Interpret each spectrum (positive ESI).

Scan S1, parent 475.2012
# big peaks, above 30% of base peak
105.0350 [C7H5O+], 149.0603 [C9H9O2+], 163.0763 [C10H11O2+]
# mid-size peaks, 5-30%
149.0255 [C8H5O3+], 150.0632, 161.0358, 164.0824, 193.0871 [C11H13O3+], 223.0964 [C12H15O4+], 257.1024 [C12H17O6+], 355.1692, 361.1297 [C19H21O7+], 415.1873, 473.2472
# small peaks, below 5%
133.1017 [C10H13+], 135.0831, 153.0935, 159.1173, 217.1008, 233.0778, 261.1086, 262.1187, 275.1284, 416.1928, 419.1487, 429.3498, 473.3067, 473.3683
Result: C25H31O9+; most likely C25H30O9 as [M+H]+. No structure assigned. Class: Benzene and substituted derivatives. This ion alone may not settle the call. Confidence 0.85. Observed at 5.7 min.

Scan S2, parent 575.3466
# big peaks, above 30% of base peak
125.0969 [C8H13O+], 189.1137 [C9H17O4+], 227.1299 [C12H19O4+], 261.1110 [C15H17O4+], 337.1075
# mid-size peaks, 5-30%
97.1019 [C7H13+], 107.0869 [C8H11+], 143.1078 [C8H15O2+], 171.1028 [C9H15O3+], 228.1319, 245.1408 [C12H21O5+], 262.1134, 335.2219 [C20H31O4+], 338.1119, 365.1394, 369.2308 [C20H33O6+], 387.2388 [C20H35O7+], 388.2420, 397.2240 [C21H33O7+], 415.2345 [C21H35O8+], 539.3280 [C29H47O9+ loss of 2 H2O], 557.3354 [C29H49O10+ loss of H2O]
# small peaks, below 5%
293.2141 [C18H29O3+], 295.1900 [C17H27O4+], 370.2329, 416.2392, 558.3409, 573.3036
Result: Best ion formula, uncertain: C29H51O11+. This scan alone may not settle the call. Confidence 0.69. Observed at 5.8 min.

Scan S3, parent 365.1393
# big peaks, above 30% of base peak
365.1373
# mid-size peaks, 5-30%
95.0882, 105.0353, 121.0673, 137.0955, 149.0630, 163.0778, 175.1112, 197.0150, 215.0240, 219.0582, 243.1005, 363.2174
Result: Best ion formula, uncertain: C20H22NaO5+. This scan alone may not settle the call. Observed at 5.4 min.

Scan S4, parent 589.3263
# big peaks, above 30% of base peak
189.1142 [C9H17O4+], 213.1144 [C11H17O4+], 227.1288 [C12H19O4+], 383.2081 [C20H31O7+], 397.2261 [C21H33O7+], 401.2205 [C20H33O8+]
# mid-size peaks, 5-30%
97.1037, 125.0977 [C8H13O+], 133.0887, 139.0789, 149.0614 [C9H9O2+], 153.0912 [C9H13O2+], 157.0871 [C8H13O3+], 171.1020 [C9H15O3+], 175.0978 [C8H15O4+], 228.1291, 233.0801 [C13H13O4+], 245.1398 [C12H21O5+], 261.1121 [C15H17O4+], 279.1958 [C17H27O3+], 365.1973 [C20H29O6+], 379.1147, 384.2125, 402.2237, 415.2377 [C21H35O8+], 535.2887 [C29H43O9+ loss of 3 H2O], 553.3008 [C29H45O10+ loss of 2 H2O], 571.3145 [C29H47O11+ loss of H2O]
Result: Best ion formula, uncertain: C29H49O12+. Observed at 5.7 min.

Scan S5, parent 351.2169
# big peaks, above 30% of base peak
351.2166 [C20H31O5+ (precursor)]
# mid-size peaks, 5-30%
91.0566, 95.0894, 99.0469, 105.0339 [C7H5O+], 121.1044, 123.0812 [C8H11O+], 149.0594 [C9H9O2+], 159.1187 [C12H15+], 291.1957 [C18H27O3+ loss of C2H4O2], 333.2225, 349.1974
Result: Best ion formula, uncertain: C20H31O5+. Confidence 0.50. Observed at 5.6 min.

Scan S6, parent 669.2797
# big peaks, above 30% of base peak
609.2582, 669.2794 [C30H46NaO15+ (precursor)]
# mid-size peaks, 5-30%
169.1023 [C13H13+], 227.1461 [C16H19O+], 287.1666 [C18H23O3+], 337.1057, 429.1925 [C22H30NaO7+], 489.2128 [C24H34NaO9+], 549.2347, 550.2376, 610.2584
# small peaks, below 5%
141.0716 [C11H9+], 163.0765 [C10H11O2+], 185.1337, 209.1346 [C16H17+], 228.1494, 288.1709, 309.1505, 338.1127, 347.1939, 353.1017, 369.1729 [C20H26NaO5+], 371.2112, 430.2007, 490.2154, 551.2400, 609.1849, 611.2648
Result: Best ion formula, uncertain: C30H46NaO15+. Confidence 0.69. Observed at 5.3 min.

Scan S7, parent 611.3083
# big peaks, above 30% of base peak
611.3096 [C29H48NaO12+ (precursor)]
# mid-size peaks, 5-30%
125.0962 [C8H13O+], 211.0979 [C11H15O4+], 337.1098 [C11H22NaO10+], 365.1378, 399.0755, 417.0879, 423.2020, 437.2198, 609.3522
# small peaks, below 5%
107.0854, 109.1036 [C8H13+], 121.1009, 127.0782, 133.0893, 137.0972 [C9H13O+], 145.1012, 149.0631, 177.1145 [C8H17O4+], 193.1217, 197.0803, 267.1617 [C15H23O4+], 335.2209, 367.1807 [C19H27O7+], 401.2327 [C22H34NaO5+], 424.2067, 553.2759, 609.2798
Result: Best ion formula, uncertain: C29H48NaO12+. Observed at 5.7 min.

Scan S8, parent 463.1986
# big peaks, above 30% of base peak
463.1989 [C22H32NaO9+ (precursor)]
# mid-size peaks, 5-30%
347.1127 [C16H20NaO7+]
# small peaks, below 5%
93.0722, 97.1034, 105.0330, 107.0861 [C8H11+], 119.0867 [C9H11+], 121.1029 [C9H13+], 123.0813, 126.0239, 133.1018 [C10H13+], 135.1154, 147.1182 [C11H15+], 149.0597, 159.1181 [C12H15+], 161.1357, 175.1458, 185.1327, 187.1491, 201.1666 [C15H21+], 208.0653, 233.0803, 261.1090, 271.1187, 339.2684, 348.1166, 460.2807, 461.2530
Result: Best ion formula, uncertain: C22H32NaO9+. This scan alone may not settle the call. Confidence 0.75. Observed at 5.4 min.

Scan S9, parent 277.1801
# big peaks, above 30% of base peak
277.1801 [C17H25O3+ (precursor)]
# mid-size peaks, 5-30%
275.2820
# small peaks, below 5%
79.0578, 81.0727, 95.0856 [C7H11+], 105.0707 [C8H9+], 109.1032 [C8H13+], 117.0720 [C9H9+], 121.0662 [C8H9O+], 121.1009 [C9H13+], 131.0862 [C10H11+], 133.1028 [C10H13+], 135.0820 [C9H11O+], 145.1042, 149.1342 [C11H17+], 197.0124, 274.2727
Result: Best ion formula, uncertain: C17H25O3+. Confidence 0.85. Observed at 5.3 min.

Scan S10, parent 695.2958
# big peaks, above 30% of base peak
635.2727, 695.2941 [C32H48NaO15+ (precursor)]
# mid-size peaks, 5-30%
169.1031 [C13H13+], 253.1614 [C18H21O+], 337.1083, 351.2145, 455.2040 [C24H32NaO7+], 515.2309, 575.2543, 576.2592, 636.2776
# small peaks, below 5%
95.0520, 131.0871 [C10H11+], 149.0596, 170.1068, 184.0772, 195.1172, 227.1288, 275.1475, 313.1819, 379.2099, 395.1823 [C22H28NaO5+], 454.2086, 577.2615, 637.2703, 693.3210, 693.3558, 693.4527
Result: Best ion formula, uncertain: C32H48NaO15+. This scan alone may not settle the call. Confidence 0.81. Observed at 5.5 min.

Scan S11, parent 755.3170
# big peaks, above 30% of base peak
695.2953, 755.3165 [C34H52NaO17+ (precursor)]
# mid-size peaks, 5-30%
253.1598, 313.1836, 515.2318, 575.2525, 635.2745, 636.2788, 696.2974
# small peaks, below 5%
131.0854, 155.0866, 167.0876, 195.1180 [C15H15+], 196.1235, 211.1475, 254.1635, 314.1888, 331.1963, 335.1670, 373.2036, 395.1848, 439.1435, 455.2080, 456.2138, 576.2466, 695.2217, 697.2976, 753.4304
Result: Best ion formula, uncertain: C34H52NaO17+. Confidence 0.67. Observed at 5.5 min.

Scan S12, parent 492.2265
# big peaks, above 30% of base peak
105.0356 [C7H5O+], 149.0242 [C8H5O3+], 149.0607 [C9H9O2+], 163.0769 [C10H11O2+], 233.0791, 277.0696 [C14H13O6+], 381.0968
# mid-size peaks, 5-30%
89.0640, 123.1175 [C9H15+], 129.0531, 133.1031 [C10H13+], 135.1169 [C10H15+], 150.0641, 159.1170 [C12H15+], 164.0736, 193.0866 [C11H13O3+], 205.1244 [C13H17O2+], 261.1110 [C15H17O4+], 285.0651, 295.1169 [C15H19O6+], 375.1417 [C20H23O7+], 489.2873, 489.3246, 490.2939
# small peaks, below 5%
117.0912 [C6H13O2+], 183.1028 [C10H15O3+], 189.0596, 334.1013
Result: C25H34NO9+; most likely C25H30O9 as [M+NH4]+. No structure assigned. Class: Benzene and substituted derivatives. This ion alone may not settle the call. Confidence 0.84. Observed at 5.7 min.

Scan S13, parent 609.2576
# big peaks, above 30% of base peak
549.2357, 609.2576 [C28H42NaO13+ (precursor)]
# mid-size peaks, 5-30%
143.0861 [C11H11+], 169.1041, 227.1457 [C16H19O+], 267.1572, 309.1475, 337.1104 [C11H22NaO10+], 353.1031 [C11H22NaO11+], 369.1716 [C20H26NaO5+], 429.1938 [C22H30NaO7+], 489.2168, 490.2190, 550.2408, 607.3572
# small peaks, below 5%
131.0911, 135.0805, 141.0708 [C11H9+], 144.0945, 249.1253 [C16H18NaO+], 261.1119, 277.1724, 293.1777 [C17H25O4+], 347.1898 [C20H27O5+], 399.0823, 551.2549, 606.3887, 607.4203
Result: C28H42NaO13+; most likely C28H42O13 as [M+Na]+. No structure assigned. This scan alone may not settle the call. Confidence 0.90. Observed at 5.3 min.

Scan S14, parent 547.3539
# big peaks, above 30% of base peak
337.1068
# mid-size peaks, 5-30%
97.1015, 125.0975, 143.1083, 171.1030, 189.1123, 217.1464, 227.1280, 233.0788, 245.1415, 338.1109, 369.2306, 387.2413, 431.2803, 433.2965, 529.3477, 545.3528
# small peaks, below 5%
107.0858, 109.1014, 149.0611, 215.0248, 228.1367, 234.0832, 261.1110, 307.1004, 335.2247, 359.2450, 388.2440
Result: Best ion formula, uncertain: C28H51O10+. This scan alone may not settle the call. Observed at 5.6 min.

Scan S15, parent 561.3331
# big peaks, above 30% of base peak
125.0974 [C8H13O+], 157.0877 [C8H13O3+], 171.1023 [C9H15O3+], 175.0976 [C8H15O4+], 189.1137 [C9H17O4+], 213.1163, 227.1298 [C12H19O4+], 245.1410 [C12H21O5+], 355.2166 [C19H31O6+], 373.2257 [C19H33O7+], 387.2433 [C20H35O7+], 401.2231 [C20H33O8+], 543.3263, 559.3265
# mid-size peaks, 5-30%
83.0868 [C6H11+], 97.1033 [C7H13+], 139.0771 [C8H11O2+], 149.0634, 153.0927 [C9H13O2+], 228.1328, 231.1246 [C11H19O5+], 337.1107 [C13H21O10+], 369.2336, 371.2215, 383.2131, 415.2336 [C21H35O8+], 447.2749 [C26H39O6+], 526.3201
Result: Best ion formula, uncertain: C28H49O11+. Observed at 5.5 min.

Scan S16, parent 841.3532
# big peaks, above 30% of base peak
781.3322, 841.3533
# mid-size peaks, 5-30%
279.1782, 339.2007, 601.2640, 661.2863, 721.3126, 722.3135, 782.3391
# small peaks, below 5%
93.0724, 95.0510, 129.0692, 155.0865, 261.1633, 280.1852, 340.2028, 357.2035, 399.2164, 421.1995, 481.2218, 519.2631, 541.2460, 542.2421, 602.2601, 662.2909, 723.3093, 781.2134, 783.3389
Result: Neutral losses: C2H4O2 to 781.3322, C6H12O6 to 661.2863. Observed at 5.7 min.

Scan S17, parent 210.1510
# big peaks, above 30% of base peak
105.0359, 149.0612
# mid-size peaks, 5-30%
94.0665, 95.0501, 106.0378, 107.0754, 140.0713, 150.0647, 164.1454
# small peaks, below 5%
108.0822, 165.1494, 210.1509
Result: Best ion formula, uncertain: C12H20NO2+. This scan alone may not settle the call. Much of the strong signal is not assigned to this ion. Observed at 5.7 min.

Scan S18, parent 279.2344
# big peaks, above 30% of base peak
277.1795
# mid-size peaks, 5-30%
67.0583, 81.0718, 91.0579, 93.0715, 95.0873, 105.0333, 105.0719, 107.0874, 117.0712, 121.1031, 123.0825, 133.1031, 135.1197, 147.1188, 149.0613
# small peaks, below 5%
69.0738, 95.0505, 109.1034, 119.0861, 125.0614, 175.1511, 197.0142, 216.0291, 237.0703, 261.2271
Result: Best ion formula, uncertain: C18H31O2+. Much of the strong signal is not assigned to this ion. Observed at 5.4 min.

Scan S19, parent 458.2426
# big peaks, above 30% of base peak
149.0609 [C9H9O2+]
# mid-size peaks, 5-30%
105.0348 [C7H5O+], 109.1022 [C8H13+], 127.0769 [C7H11O2+], 149.0979 [C10H13O+], 150.0647, 159.0678, 163.0747 [C10H11O2+], 173.0833 [C8H13O4+], 193.0890, 233.0795 [C13H13O4+], 261.1109, 285.0661, 347.1135, 365.1649 [C19H25O7+ loss of C3H11NO2], 455.2263, 456.2394, 458.2422
# small peaks, below 5%
107.0853 [C8H11+], 121.1001 [C9H13+], 123.0403, 125.0967 [C8H13O+], 171.1088, 197.0151, 227.1284 [C12H19O4+], 251.1257, 254.1478, 267.0539
Result: C22H36NO9+; most likely C22H32O9 as [M+NH4]+. No structure assigned. This scan alone may not settle the call. Confidence 0.71. Observed at 5.4 min.

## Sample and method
Source: Homo sapiens
MS platform: maXis
Preparation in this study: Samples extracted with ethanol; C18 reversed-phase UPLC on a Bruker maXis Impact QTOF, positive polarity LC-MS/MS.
Sample: material: feces; clinical group: healthy late preterm infant; method: C18 RP-UPLC maXis Impact positive mode
MassIVE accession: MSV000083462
